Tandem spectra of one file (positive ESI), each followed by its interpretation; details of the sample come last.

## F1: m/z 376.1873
67.055: 11 C5H7+
70.029: 100 C3H4NO+
79.054: 10 C6H7+
81.070: 19 C6H9+
85.028: 13 C4H5O2+
86.096: 22 C5H12N+
91.054: 7 C7H7+
93.070: 12 C7H9+
95.086: 17 C7H11+
100.076: 7 C5H10NO+
105.070: 8 C8H9+
107.085: 11 C8H11+
119.085: 7 C9H11+
120.080: 9 C8H10N+
121.101: 11 C9H13+
122.027: 25
123.117: 10 C9H15+
124.023: 9
130.050: 7 C5H8NO3+
132.102: 6 C6H14NO2+
133.101: 6 C10H13+
135.117: 7 C10H15+
146.027: 7
146.096: 7 C10H12N+
147.117: 14 C11H15+
149.096: 7 C10H13O+
155.118: 14 C8H15N2O+
161.096: 10 C11H13O+
165.127: 7 C11H17O+
172.076: 18 C11H10NO+
183.113: 27 C9H15N2O2+
189.103: 43 C11H13N2O+
217.097: 47 C12H13N2O2+
235.132: 7 C14H19O3+
245.092: 83 C13H13N2O3+
330.181: 27 C18H24N3O3+ loss of CH2O2
Annotation: C19H26N3O5+; most likely C19H25N3O5 as [M+H]+. No structure assigned. A better scan would help confirm this. Observed at 3.4 min.

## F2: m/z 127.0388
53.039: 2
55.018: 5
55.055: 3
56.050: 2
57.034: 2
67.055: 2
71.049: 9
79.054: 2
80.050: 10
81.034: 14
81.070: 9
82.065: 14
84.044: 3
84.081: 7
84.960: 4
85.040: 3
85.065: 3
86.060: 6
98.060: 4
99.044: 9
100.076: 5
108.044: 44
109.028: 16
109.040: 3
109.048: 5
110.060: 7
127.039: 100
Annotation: Neutral losses: H2O to 109.028, CO to 99.044, CH2O2 to 81.034. By mass alone: 109.028 C6H5O2+, 99.044 C5H7O2+, 85.040 C3H5N2O+, 81.034 C5H5O+, 71.049 C4H7O+, 55.055 C4H7+, 55.018 C3H3O+, 53.039 C4H5+. Observed at 3.4 min.

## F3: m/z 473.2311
60.081: 16 C3H10N+
79.054: 10 C6H7+
84.081: 5 C5H10N+
85.028: 100 C4H5O2+
93.070: 13 C7H9+
107.086: 11 C8H11+
121.101: 16 C9H13+
122.027: 14 C3H8NO2S+
130.086: 19 C6H12NO2+
131.085: 4 C10H11+
144.102: 11 C7H14NO2+
149.096: 11 C10H13O+
164.038: 9 C5H10NO3S+
167.070: 9 C9H11O3+
167.107: 8 C10H15O2+
251.128: 27 C14H19O4+
297.167: 16
473.232: 47 C22H37N2O7S+ (precursor)
Annotation: Best ion formula, uncertain: C22H37N2O7S+. Observed at 3.5 min.
Chance of each structure for C22H36N2O7S [M+H]+: CCC=CCC=CC(CC(=O)OC(CC(=O)[O-])C[N+](C)(C)C)SCC(NC(C)=O)C(=O)O (in silico) (0.13); not listed (0.87)

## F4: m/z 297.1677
61.040: 33
67.055: 6 C5H7+
79.054: 9 C6H7+
81.070: 11 C6H9+
85.028: 58 C4H5O2+
91.054: 7 C7H7+
93.070: 16 C7H9+
95.085: 9 C7H11+
105.070: 10 C8H9+
107.086: 13 C8H11+
111.044: 8 C6H7O2+
117.070: 7 C9H9+
119.085: 11 C9H11+
121.101: 8 C9H13+
123.080: 13 C8H11O+
130.050: 9
131.086: 12 C10H11+
133.101: 10 C10H13+
135.080: 14 C9H11O+
145.101: 6 C11H13+
147.078: 6 C8H12NaO+
149.096: 8 C10H13O+
151.075: 7 C9H11O2+
159.117: 8 C12H15+
165.091: 6
173.133: 6 C13H17+
183.117: 8
197.132: 9
215.143: 17
219.138: 9 C14H19O2+ loss of H7NaO3
225.127: 9
233.154: 15
243.138: 24
261.148: 32
279.157: 22 C14H24NaO4+ loss of H2O
297.166: 100 C14H26NaO5+ (precursor)
Annotation: Best ion formula, uncertain: C14H26NaO5+. Another ion of the same compound would help confirm this. Observed at 3.4 min.

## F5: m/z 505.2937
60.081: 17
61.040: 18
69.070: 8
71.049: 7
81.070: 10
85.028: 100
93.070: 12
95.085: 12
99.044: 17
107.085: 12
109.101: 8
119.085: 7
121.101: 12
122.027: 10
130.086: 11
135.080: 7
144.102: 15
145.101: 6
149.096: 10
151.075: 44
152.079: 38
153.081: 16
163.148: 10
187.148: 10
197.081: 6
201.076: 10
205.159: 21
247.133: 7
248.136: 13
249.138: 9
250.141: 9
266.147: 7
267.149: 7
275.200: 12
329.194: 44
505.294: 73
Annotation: Tentative formulas, best first: C24H45N2O7S+ 0.16. By mass alone: 163.148 C12H19+, 149.096 C10H13O+, 145.101 C11H13+, 144.102 C7H14NO2+, 135.080 C9H11O+, 130.086 C6H12NO2+, 121.101 C9H13+, 119.085 C9H11+, 109.101 C8H13+, 107.085 C8H11+, 99.044 C5H7O2+, 95.085 C7H11+, 93.070 C7H9+, 85.028 C4H5O2+, 81.070 C6H9+, 71.049 C4H7O+, 69.070 C5H9+, 60.081 C3H10N+. Observed at 3.5 min.

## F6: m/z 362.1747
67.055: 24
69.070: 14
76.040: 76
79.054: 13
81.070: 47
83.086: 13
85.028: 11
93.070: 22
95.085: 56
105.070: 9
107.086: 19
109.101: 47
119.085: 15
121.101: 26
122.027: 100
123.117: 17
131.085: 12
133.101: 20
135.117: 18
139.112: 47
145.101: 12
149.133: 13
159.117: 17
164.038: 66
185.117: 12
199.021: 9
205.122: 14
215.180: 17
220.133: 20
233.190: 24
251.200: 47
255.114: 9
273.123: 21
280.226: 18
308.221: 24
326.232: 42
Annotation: By mass alone: 159.117 C12H15+, 149.133 C11H17+, 145.101 C11H13+, 139.112 C9H15O+, 135.117 C10H15+, 133.101 C10H13+, 131.085 C10H11+, 123.117 C9H15+, 121.101 C9H13+, 119.085 C9H11+, 109.101 C8H13+, 107.086 C8H11+, 105.070 C8H9+, 95.085 C7H11+, 93.070 C7H9+, 85.028 C4H5O2+, 83.086 C6H11+, 81.070 C6H9+, 79.054 C6H7+, 76.040 C2H6NO2+, 69.070 C5H9+, 67.055 C5H7+. Observed at 3.4 min.

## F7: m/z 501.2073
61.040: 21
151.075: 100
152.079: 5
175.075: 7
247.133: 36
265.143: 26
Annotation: Tentative formulas, best first: C22H33N2O11+ 0.48. Observed at 3.5 min.

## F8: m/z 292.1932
61.040: 22
67.055: 28 C5H7+
69.070: 23 C5H9+
71.049: 18 C4H7O+
79.054: 20 C6H7+
81.070: 98 C6H9+
83.086: 23 C6H11+
85.065: 25 C5H9O+
91.054: 23 C7H7+
93.070: 31 C7H9+
95.085: 100 C7H11+
97.065: 30 C6H9O+
105.070: 30 C8H9+
107.086: 26 C8H11+
109.065: 19 C7H9O+
109.101: 38 C8H13+
119.086: 46 C9H11+
121.101: 26 C9H13+
123.080: 21 C8H11O+
123.117: 18 C9H15+
127.075: 19 C7H11O2+
133.101: 50 C10H13+
135.117: 26 C10H15+
137.060: 16 C8H9O2+
137.133: 29 C10H17+
141.091: 23 C8H13O2+
161.132: 95 C12H17+
169.104: 21
179.143: 51 C12H19O+
187.114: 18 C10H19OS+
197.153: 31 C12H21O2+ loss of C2H9NOS
215.146: 56 C12H23OS+ loss of C2H7NO2
229.125: 75 C12H21O2S+ loss of C2H9NO
257.158: 35 C14H25O2S+ loss of H2O + NH3
275.167: 73 C14H27O3S+ loss of NH3
292.194: 21 C14H30NO3S+ (precursor)
Annotation: C14H30NO3S+; most likely C14H26O3S as [M+NH4]+. No structure assigned. A better scan would help confirm this. Observed at 3.5 min.

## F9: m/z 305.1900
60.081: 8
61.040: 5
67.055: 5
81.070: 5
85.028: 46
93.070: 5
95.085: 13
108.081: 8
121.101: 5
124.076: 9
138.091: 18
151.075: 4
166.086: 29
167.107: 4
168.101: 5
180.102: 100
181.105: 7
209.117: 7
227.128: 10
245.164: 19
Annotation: By mass alone: 121.101 C9H13+, 95.085 C7H11+, 85.028 C4H5O2+, 81.070 C6H9+, 67.055 C5H7+, 60.081 C3H10N+. Observed at 3.5 min.

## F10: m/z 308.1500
59.050: 13 C3H7O+
60.081: 12 C3H10N+
61.040: 10
67.055: 19 C5H7+
79.054: 9 C6H7+
81.070: 62 C6H9+
85.028: 100 C4H5O2+
88.039: 8 C3H6NO2+
91.054: 13 C7H7+
93.070: 17 C7H9+
95.085: 10 C7H11+
105.070: 15 C8H9+
107.086: 10 C8H11+
119.085: 43 C9H11+
121.101: 15 C9H13+
123.117: 79 C9H15+
131.086: 9 C10H11+
135.080: 10 C9H11O+
141.127: 58 C9H17O+
145.101: 9 C11H13+
147.080: 20 C10H11O+
149.096: 10 C10H13O+
161.096: 8 C11H13O+
163.075: 9 C10H11O2+
165.091: 16 C10H13O2+
167.106: 10 C10H15O2+
175.075: 22 C11H11O2+
193.086: 10 C11H13O3+
211.123: 11
229.134: 23
244.135: 10
249.111: 10 C14H17O4+ loss of C2H5NO
272.129: 16 C16H18NO3+ loss of 2 H2O
290.140: 15
291.124: 11 C16H19O5+ loss of NH3
308.149: 17 C16H22NO5+ (precursor)
Annotation: Best ion formula, uncertain: C16H22NO5+. A better scan would help confirm this. Observed at 3.4 min.
Chance of each structure for C16H21NO5 [M+H]+: CC(Cc1ccc(C(C)C(=O)NC(C)C(=O)O)cc1)C(=O)O (in silico) (0.10); not listed (0.90)

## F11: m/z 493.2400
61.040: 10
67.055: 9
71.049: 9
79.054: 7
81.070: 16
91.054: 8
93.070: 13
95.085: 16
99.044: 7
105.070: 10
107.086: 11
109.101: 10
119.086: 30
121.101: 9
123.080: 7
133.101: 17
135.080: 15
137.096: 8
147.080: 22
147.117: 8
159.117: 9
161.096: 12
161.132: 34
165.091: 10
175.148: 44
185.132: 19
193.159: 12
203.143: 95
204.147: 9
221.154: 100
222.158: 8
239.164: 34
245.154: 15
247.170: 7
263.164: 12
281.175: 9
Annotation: Tentative formulas, best first: C24H38NaO9+ 0.23. By mass alone: 161.132 C12H17+, 159.117 C12H15+, 147.117 C11H15+, 133.101 C10H13+, 123.080 C8H11O+, 121.101 C9H13+, 119.086 C9H11+, 109.101 C8H13+, 107.086 C8H11+, 105.070 C8H9+, 99.044 C5H7O2+, 95.085 C7H11+, 93.070 C7H9+, 91.054 C7H7+, 81.070 C6H9+, 79.054 C6H7+, 71.049 C4H7O+, 67.055 C5H7+. Observed at 3.4 min.

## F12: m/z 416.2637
60.081: 17 C3H10N+
81.070: 6 C6H9+
85.028: 26 C4H5O2+
93.070: 5 C7H9+
95.086: 5 C7H11+
99.044: 4 C5H7O2+
107.086: 4 C8H11+
109.101: 4 C8H13+
111.080: 5 C7H11O+
114.066: 3
119.086: 3 C9H11+
121.065: 3 C8H9O+
127.075: 5 C7H11O2+
131.086: 4 C10H11+
133.101: 3 C10H13+
139.075: 5 C8H11O2+
144.102: 8 C7H14NO2+
145.101: 3 C11H13+
149.133: 4 C11H17+
159.117: 3 C12H15+
161.132: 3 C12H17+
163.112: 3 C11H15O+
167.143: 41 C11H19O+
173.132: 5 C13H17+
177.128: 3 C12H17O+
191.143: 7 C13H19O+
201.127: 5 C14H17O+
209.153: 7 C13H21O2+
219.138: 15 C14H19O2+
221.153: 3 C14H21O2+
237.148: 17 C14H21O3+
255.159: 42 C14H23O4+
256.162: 4
311.185: 3 C17H27O5+
339.180: 5 C18H27O6+ loss of C3H11NO
416.264: 100 C21H38NO7+ (precursor)
Annotation: A weak lead: CAR 14:2;O3, C21H37NO7, [M+H]+. Observed at 3.4 min.

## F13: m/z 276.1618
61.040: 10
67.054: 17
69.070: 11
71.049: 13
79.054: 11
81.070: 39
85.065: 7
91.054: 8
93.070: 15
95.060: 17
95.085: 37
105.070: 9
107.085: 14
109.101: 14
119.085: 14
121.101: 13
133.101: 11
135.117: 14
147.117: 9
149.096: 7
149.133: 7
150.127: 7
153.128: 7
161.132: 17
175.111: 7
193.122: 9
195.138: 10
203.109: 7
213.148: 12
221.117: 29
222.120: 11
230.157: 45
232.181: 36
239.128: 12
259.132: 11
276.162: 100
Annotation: Tentative formulas, best first: C13H26NO3S+ 0.86. If right, neutral C13H25NO3S, [M+H]+. If C13H26NO3S+: fragment formulas: 230.157 C12H24NOS+, 213.148 C12H21O3+, 203.109 C10H19O2S+, 195.138 C12H19O2+, 193.122 C12H17O2+, 175.111 C12H15O+, 161.132 C12H17+, 153.128 C10H17O+, 150.127 C10H16N+, 149.133 C11H17+, 149.096 C10H13O+, 147.117 C11H15+, 135.117 C10H15+, 133.101 C10H13+, 121.101 C9H13+, 119.085 C9H11+, 109.101 C8H13+, 107.085 C8H11+, 105.070 C8H9+, 95.085 C7H11+, 93.070 C7H9+, 91.054 C7H7+, 85.065 C5H9O+, 81.070 C6H9+, 79.054 C6H7+, 71.049 C4H7O+, 69.070 C5H9+, 67.054 C5H7+. Neutral losses: CH2O2 to 230.157. Observed at 3.4 min.

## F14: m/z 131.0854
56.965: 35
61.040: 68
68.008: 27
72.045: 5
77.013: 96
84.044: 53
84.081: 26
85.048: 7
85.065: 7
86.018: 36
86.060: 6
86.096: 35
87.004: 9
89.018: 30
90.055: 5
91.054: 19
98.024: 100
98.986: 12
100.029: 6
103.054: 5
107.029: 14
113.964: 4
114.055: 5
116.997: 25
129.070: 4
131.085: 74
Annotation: By mass alone: 91.054 C7H7+. Observed at 3.4 min.

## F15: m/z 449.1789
60.081: 7
61.040: 27
79.054: 4 C6H7+
81.070: 8 C6H9+
85.028: 67 C4H5O2+
93.070: 7 C7H9+
95.085: 5 C7H11+
107.085: 5 C8H11+
119.085: 7 C9H11+
125.096: 17 C8H13O+
130.050: 4
133.101: 8 C10H13+
135.080: 4 C9H11O+
135.117: 23 C10H15+
141.018: 5 C6H5O4+
143.107: 5 C8H15O2+
144.102: 4
147.117: 4 C11H15+
149.133: 8 C11H17+
159.117: 8 C12H15+
161.132: 7 C12H17+
173.133: 4 C13H17+
175.148: 6 C13H19+
177.127: 15 C12H17O+
195.138: 33 C12H19O2+
201.127: 4 C14H17O+
203.143: 17 C14H19O+
204.105: 6
213.148: 5 C12H21O3+
219.138: 8 C14H19O2+
221.154: 18 C14H21O2+
227.128: 25 C12H19O4+
237.149: 6 C14H21O3+
239.164: 6 C14H23O3+
255.159: 4 C14H23O4+
449.178: 100 C21H30NaO9+ (precursor)
Annotation: C21H30NaO9+; most likely C21H30O9 as [M+Na]+. No structure assigned. Another ion of the same compound would help confirm this. Observed at 3.4 min.

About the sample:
Organism or sample type: Homo sapiens
Instrument: Q Exactive
Preparation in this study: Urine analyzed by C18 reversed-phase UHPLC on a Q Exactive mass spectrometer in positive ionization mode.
Clinical group: healthy
Method: C18 RP-UHPLC positive mode, Q Exactive
Material: urine
Title: SEED Grants - - Urine
Tags: GNPS, Urine, SEED Grants, Metabolomics
